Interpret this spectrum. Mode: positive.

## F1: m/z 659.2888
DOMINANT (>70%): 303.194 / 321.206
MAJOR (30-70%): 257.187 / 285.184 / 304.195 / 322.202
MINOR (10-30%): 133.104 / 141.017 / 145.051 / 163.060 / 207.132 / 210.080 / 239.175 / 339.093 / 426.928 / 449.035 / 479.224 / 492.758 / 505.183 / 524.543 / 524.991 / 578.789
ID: Neutral losses: C6H12O6 to 479.224. Low-mass fragments fit 145.051 C7H5N4+. RT 3.2 min.

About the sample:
Organism or sample type: Homo sapiens
Acquired on: maXis 4G
Preparation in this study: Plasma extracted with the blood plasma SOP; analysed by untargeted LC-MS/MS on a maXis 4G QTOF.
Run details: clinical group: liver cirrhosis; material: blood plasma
Title: Nobel twin study blood plasma
